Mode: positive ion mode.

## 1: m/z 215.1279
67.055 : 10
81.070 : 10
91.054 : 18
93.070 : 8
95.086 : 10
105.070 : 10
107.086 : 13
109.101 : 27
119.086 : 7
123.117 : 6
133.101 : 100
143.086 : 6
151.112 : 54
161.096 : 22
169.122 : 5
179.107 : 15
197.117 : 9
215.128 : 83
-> Tentatively the lipid FA 11:2;O2 (C11H18O4, [M+H]+). (p = 0.60). Retention 3.1 min.

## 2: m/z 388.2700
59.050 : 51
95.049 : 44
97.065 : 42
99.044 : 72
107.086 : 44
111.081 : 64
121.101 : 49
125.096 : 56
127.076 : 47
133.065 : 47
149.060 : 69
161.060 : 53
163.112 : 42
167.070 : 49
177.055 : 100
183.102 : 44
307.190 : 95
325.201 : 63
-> Best ion formula, uncertain: C20H38NO6+. This scan alone may not settle the call. (p = 0.87). Retention 3.1 min.

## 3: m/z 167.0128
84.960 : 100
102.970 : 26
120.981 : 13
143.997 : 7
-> Likely inorganic or metal-containing ion. (p = 0.80). Retention 3.1 min.

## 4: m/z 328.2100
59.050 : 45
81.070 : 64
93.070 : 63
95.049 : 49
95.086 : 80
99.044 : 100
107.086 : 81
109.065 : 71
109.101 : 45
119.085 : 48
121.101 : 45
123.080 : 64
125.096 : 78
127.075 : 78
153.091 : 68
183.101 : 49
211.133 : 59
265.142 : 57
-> Best ion formula, uncertain: C17H30NO5+. This scan alone may not settle the call. (p = 0.83). Retention 3.1 min.

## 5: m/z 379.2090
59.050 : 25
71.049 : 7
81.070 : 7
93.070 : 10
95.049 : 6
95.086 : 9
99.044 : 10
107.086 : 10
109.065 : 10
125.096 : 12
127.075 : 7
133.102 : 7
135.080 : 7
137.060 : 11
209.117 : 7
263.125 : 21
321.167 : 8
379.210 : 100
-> Best ion formula, uncertain: C19H32NaO6+. Another ion of the same compound would help confirm this. (p = 0.68). Retention 3.1 min.

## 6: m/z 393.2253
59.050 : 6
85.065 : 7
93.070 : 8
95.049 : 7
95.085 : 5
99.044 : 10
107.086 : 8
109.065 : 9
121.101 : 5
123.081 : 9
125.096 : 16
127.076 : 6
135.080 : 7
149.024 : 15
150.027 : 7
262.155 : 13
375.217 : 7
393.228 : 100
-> Best ion formula, uncertain: C22H33O6+. (p = 0.72). Retention 3.1 min.

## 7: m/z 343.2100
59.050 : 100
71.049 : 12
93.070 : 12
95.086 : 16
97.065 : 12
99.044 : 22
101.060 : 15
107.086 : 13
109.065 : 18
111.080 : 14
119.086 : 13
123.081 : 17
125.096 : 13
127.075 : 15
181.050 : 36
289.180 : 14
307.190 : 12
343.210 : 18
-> Assigned ions: 181.050 C9H9O4+, 99.044 C5H7O2+, 59.050 C3H7O+. Ion C18H31O6+, likely [M+H]+ of C18H30O6; structure open. (p = 0.81). Retention 3.1 min.

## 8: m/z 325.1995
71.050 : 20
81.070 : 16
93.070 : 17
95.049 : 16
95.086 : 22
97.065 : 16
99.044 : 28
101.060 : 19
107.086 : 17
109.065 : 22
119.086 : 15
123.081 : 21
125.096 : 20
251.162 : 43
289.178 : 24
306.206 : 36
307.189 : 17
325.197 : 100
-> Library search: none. No formula scored well. Precursor loses H2O to 307.189, 2 H2O to 289.178. By mass alone: 107.086 C8H11+, 95.086 C7H11+, 93.070 C7H9+, 81.070 C6H9+, 71.050 C4H7O+. Retention 3.2 min.

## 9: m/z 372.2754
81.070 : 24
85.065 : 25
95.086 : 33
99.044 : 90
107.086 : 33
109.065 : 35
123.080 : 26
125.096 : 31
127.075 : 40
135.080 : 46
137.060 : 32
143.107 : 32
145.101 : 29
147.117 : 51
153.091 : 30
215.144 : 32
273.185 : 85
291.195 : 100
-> Ion C20H38NO5+, likely [M+NH4]+ of C20H34O5; structure open. This scan alone may not settle the call. (p = 0.77). Retention 3.2 min.

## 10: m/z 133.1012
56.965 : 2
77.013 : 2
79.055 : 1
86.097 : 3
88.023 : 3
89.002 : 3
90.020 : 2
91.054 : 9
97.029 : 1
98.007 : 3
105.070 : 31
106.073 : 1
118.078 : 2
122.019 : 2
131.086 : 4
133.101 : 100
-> Ion C10H13+, likely [M+H-H2O]+ of C10H14O; structure open. This scan alone may not settle the call. (p = 0.89). Retention 3.2 min.

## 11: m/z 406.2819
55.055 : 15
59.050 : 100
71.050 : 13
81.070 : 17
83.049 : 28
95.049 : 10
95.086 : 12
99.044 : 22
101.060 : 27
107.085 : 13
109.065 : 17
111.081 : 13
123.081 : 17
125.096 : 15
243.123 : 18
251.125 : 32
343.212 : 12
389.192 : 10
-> Best ion formula, uncertain: C20H40NO7+. This scan alone may not settle the call. (p = 0.72). Retention 3.2 min.

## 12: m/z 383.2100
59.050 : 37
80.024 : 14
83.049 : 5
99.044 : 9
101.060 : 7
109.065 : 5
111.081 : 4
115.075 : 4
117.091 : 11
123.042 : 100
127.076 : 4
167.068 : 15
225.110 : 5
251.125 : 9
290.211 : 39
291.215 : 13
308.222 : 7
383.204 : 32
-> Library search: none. No formula scored well. By mass alone: 80.024 C3H2N3+, 59.050 C3H7O+. Retention 3.2 min.

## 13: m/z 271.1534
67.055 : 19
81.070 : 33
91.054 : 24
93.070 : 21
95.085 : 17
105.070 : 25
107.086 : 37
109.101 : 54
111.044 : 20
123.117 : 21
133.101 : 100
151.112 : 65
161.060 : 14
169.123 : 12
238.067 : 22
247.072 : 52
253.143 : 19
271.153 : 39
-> Ion formula C14H23O5+; adduct and structure open. This scan alone may not settle the call. (p = 0.96). Retention 3.2 min.

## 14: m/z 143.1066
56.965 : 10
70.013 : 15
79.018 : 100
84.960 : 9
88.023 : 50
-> Ion C8H15O2+, likely [M+H]+ of C8H14O2; structure open. Much of the strong signal is not assigned to this ion. Retention 3.2 min.

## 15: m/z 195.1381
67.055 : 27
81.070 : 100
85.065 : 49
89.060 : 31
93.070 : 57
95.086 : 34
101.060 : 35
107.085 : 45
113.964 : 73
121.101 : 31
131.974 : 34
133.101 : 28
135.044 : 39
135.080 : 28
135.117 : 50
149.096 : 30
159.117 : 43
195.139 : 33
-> Ion C12H19O2+, likely [M+H]+ of C12H18O2; structure open. (p = 0.75). Retention 3.2 min.

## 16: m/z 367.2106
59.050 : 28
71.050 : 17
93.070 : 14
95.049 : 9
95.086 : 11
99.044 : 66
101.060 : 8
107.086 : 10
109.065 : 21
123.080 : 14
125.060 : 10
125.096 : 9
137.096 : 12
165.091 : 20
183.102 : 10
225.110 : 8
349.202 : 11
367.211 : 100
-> Fragments: 109.065 C7H9O+, 99.044 C5H7O2+, 59.050 C3H7O+. Best ion formula, uncertain: C20H31O6+. (p = 0.67). Retention 3.2 min.

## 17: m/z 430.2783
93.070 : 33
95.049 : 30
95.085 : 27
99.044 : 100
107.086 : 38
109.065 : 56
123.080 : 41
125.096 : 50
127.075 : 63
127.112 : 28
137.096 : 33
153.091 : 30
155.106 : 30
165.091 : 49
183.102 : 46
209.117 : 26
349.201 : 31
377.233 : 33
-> Ion C22H40NO7+, likely [M+NH4]+ of C22H36O7; structure open. This scan alone may not settle the call. (p = 0.77). Retention 3.2 min.

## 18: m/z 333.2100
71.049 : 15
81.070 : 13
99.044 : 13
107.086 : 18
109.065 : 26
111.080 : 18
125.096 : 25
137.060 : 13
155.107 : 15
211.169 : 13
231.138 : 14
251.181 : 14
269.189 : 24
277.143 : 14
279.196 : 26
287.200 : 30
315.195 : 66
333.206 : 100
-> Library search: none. No formula scored well. By mass alone: 107.086 C8H11+, 81.070 C6H9+, 71.049 C4H7O+. Retention 3.3 min.

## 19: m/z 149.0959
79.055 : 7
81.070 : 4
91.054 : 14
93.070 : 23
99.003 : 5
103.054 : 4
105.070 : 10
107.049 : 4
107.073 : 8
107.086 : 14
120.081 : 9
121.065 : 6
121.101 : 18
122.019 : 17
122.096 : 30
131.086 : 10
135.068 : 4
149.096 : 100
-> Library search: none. No formula scored well. Precursor loses H2O to 131.086, C2H4 to 121.065, C2H2O to 107.086, C3H6 to 107.049. By mass alone: 131.086 C10H11+, 107.086 C8H11+, 105.070 C8H9+, 93.070 C7H9+, 91.054 C7H7+. Retention 3.3 min.

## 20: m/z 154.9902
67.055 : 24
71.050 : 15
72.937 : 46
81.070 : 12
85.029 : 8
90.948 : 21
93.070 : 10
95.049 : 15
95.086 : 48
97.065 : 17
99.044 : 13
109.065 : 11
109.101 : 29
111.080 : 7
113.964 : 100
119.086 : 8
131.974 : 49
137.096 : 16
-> Likely iron adduct ion: FeC4H7N2O+. (p = 0.95). Retention 3.3 min.

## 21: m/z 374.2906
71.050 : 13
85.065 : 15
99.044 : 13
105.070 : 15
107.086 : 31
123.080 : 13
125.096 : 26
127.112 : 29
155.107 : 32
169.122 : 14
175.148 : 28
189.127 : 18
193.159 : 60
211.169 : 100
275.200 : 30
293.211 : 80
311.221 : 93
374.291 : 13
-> Best ion formula, uncertain: C20H40NO5+. This scan alone may not settle the call. (p = 0.66). Retention 3.4 min.

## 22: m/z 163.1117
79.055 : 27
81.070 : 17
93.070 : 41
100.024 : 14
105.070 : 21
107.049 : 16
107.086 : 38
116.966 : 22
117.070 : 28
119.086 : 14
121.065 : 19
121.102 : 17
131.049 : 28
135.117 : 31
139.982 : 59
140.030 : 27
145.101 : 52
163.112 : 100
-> Ion formula C11H15O+; adduct and structure open. (p = 1.00). Retention 3.4 min.

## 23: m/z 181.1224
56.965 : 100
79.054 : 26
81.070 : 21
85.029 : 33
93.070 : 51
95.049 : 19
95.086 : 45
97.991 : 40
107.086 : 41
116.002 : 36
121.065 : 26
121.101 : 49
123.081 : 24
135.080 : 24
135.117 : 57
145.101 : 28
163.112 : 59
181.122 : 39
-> Assigned ions: 163.112 C11H15O+, 135.117 C10H15+. Ion formula C11H17O2+; adduct and structure open. (p = 1.00). Retention 3.4 min.

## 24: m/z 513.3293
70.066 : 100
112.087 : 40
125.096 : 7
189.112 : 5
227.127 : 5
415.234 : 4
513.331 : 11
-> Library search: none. Tentative formulas, best first: C25H45N4O7+, score 0.32. By mass alone: 70.066 C4H8N+. Retention 3.4 min.

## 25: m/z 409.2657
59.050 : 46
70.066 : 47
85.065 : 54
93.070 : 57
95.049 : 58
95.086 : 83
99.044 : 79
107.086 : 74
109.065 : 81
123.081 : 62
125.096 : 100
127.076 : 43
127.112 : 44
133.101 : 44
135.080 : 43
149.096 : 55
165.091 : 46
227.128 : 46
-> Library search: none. No formula scored well. By mass alone: 107.086 C8H11+, 95.086 C7H11+, 93.070 C7H9+, 85.065 C5H9O+, 70.066 C4H8N+. Retention 3.4 min.

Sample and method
Organism or sample type: Homo sapiens
Instrument: Q Exactive
Run details: method: C18 positive ESI, Q Exactive; extract: ethanol-water (9:1); clinical group: healthy; material: anal region
Project: Amerindians UrbanizationGradient
Tags: feces, urine, skin, urban
